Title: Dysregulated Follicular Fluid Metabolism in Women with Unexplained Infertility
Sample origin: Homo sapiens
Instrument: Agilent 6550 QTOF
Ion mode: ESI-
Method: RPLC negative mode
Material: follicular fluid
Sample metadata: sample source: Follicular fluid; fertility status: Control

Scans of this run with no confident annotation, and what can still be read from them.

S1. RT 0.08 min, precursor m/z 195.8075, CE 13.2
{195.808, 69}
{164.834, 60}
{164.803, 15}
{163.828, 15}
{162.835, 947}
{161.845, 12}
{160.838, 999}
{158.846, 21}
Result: Likely inorganic or metal-containing ion. Confidence 0.80.

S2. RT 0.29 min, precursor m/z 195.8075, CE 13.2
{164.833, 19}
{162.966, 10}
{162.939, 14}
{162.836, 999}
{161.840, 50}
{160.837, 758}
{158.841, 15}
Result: Likely inorganic or metal-containing ion. Confidence 0.80.

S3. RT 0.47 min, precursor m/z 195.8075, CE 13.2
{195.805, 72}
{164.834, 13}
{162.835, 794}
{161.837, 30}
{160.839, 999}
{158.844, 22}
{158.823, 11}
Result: Likely inorganic or metal-containing ion. Confidence 0.80.

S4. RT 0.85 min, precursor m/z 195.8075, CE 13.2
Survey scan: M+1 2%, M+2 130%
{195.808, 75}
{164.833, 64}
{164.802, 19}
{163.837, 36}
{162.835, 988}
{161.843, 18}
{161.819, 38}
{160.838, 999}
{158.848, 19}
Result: Likely inorganic or metal-containing ion. Confidence 0.80.

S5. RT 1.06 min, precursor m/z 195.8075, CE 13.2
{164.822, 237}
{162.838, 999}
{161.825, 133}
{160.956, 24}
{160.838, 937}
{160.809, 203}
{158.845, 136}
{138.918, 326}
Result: Likely inorganic or metal-containing ion. Confidence 0.80.

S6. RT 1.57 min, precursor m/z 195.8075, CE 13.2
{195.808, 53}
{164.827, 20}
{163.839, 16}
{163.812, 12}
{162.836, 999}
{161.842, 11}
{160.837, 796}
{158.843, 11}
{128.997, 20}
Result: Likely inorganic or metal-containing ion. Confidence 0.80.

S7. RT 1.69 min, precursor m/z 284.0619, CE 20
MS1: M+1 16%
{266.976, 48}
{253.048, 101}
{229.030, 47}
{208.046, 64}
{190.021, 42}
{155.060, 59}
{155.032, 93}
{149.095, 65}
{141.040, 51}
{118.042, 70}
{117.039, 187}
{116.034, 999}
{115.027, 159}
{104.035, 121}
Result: Formula: undetermined. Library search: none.

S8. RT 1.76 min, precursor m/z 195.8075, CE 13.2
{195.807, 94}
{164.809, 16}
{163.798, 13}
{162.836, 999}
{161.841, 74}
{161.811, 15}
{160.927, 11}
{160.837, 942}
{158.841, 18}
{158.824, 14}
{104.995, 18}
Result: Likely inorganic or metal-containing ion. Confidence 0.80.

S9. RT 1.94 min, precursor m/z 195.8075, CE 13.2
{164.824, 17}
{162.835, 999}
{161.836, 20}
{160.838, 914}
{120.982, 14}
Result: Likely inorganic or metal-containing ion. Confidence 0.80.

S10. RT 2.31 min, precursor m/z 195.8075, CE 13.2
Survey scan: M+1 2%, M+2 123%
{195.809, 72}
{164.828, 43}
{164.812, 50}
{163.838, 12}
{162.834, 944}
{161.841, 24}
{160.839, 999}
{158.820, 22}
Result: Likely inorganic or metal-containing ion. Confidence 0.80.

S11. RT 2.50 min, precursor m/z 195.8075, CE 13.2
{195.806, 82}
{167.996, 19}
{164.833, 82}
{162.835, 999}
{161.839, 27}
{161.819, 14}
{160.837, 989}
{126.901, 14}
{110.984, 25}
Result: Likely inorganic or metal-containing ion. Confidence 0.80.

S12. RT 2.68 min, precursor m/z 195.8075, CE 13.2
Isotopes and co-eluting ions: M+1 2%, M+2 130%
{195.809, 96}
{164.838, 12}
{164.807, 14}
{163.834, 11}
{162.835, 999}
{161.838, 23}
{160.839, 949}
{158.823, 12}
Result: Likely inorganic or metal-containing ion. Confidence 0.80.

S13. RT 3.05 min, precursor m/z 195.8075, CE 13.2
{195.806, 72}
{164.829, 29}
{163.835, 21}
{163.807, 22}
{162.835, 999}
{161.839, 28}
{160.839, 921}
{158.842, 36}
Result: Likely inorganic or metal-containing ion. Confidence 0.80.

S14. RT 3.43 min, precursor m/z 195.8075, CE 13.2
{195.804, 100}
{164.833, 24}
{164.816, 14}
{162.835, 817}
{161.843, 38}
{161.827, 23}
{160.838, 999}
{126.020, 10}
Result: Likely inorganic or metal-containing ion. Confidence 0.80.

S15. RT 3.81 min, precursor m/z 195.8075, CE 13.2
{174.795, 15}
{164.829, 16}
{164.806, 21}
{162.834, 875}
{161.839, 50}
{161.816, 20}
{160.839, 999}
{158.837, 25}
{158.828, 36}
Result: Likely inorganic or metal-containing ion. Confidence 0.80.

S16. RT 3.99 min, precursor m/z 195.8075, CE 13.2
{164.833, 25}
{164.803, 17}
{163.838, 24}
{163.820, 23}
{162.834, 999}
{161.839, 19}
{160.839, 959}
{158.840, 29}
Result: Likely inorganic or metal-containing ion. Confidence 0.80.

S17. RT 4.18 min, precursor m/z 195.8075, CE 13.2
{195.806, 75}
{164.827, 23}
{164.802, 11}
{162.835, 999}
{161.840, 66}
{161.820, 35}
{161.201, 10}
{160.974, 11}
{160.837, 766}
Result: Likely inorganic or metal-containing ion. Confidence 0.80.

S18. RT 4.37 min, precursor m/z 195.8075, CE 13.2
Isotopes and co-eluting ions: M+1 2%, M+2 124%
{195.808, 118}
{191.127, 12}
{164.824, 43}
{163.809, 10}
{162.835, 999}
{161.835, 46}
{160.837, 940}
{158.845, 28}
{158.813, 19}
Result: Likely inorganic or metal-containing ion. Confidence 0.80.

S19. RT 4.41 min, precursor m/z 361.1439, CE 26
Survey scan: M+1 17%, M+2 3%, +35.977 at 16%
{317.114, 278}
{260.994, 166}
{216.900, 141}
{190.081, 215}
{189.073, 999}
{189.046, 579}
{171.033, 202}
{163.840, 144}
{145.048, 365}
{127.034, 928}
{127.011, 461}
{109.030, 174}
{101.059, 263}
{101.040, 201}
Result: Formula: undetermined. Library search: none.

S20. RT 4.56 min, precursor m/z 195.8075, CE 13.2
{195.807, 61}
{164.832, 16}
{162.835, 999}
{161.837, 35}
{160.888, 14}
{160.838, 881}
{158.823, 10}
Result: Likely inorganic or metal-containing ion. Confidence 0.80.

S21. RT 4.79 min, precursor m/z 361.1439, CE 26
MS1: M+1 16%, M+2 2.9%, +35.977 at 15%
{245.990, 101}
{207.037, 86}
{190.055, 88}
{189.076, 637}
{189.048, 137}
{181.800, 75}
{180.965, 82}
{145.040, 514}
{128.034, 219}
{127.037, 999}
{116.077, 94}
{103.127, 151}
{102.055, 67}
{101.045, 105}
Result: Formula: undetermined. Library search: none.

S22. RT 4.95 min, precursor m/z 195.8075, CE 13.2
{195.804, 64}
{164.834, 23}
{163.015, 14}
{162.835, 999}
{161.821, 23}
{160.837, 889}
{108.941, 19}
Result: Likely inorganic or metal-containing ion. Confidence 0.80.

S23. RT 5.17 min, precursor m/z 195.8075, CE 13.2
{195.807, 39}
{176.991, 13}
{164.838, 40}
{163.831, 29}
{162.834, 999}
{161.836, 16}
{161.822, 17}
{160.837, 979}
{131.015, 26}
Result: Likely inorganic or metal-containing ion. Confidence 0.80.

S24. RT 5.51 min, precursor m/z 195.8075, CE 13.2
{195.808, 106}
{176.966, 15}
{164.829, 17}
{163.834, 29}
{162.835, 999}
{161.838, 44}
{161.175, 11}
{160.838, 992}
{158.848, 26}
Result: Likely inorganic or metal-containing ion. Confidence 0.80.

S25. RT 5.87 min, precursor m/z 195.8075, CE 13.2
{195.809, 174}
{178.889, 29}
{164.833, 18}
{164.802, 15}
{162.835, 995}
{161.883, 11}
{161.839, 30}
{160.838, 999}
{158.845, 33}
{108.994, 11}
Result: Likely inorganic or metal-containing ion. Confidence 0.80.

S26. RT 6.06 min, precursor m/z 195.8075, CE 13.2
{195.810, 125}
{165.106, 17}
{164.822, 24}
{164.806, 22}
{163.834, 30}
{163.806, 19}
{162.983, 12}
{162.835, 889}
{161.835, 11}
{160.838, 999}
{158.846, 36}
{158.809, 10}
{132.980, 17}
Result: Likely inorganic or metal-containing ion. Confidence 0.80.

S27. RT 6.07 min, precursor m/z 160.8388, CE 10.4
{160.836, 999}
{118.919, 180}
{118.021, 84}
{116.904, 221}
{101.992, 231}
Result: Likely inorganic or metal-containing ion. This scan alone may not settle the call. Confidence 0.75.

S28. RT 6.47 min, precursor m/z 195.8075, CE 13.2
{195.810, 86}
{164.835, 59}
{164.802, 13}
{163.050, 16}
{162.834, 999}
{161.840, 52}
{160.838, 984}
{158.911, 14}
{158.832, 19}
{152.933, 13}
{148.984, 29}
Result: Likely inorganic or metal-containing ion. Confidence 0.80.

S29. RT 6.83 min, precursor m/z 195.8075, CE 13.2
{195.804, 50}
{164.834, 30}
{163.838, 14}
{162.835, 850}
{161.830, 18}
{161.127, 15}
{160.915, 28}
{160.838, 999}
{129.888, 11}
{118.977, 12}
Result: Likely inorganic or metal-containing ion. Confidence 0.80.
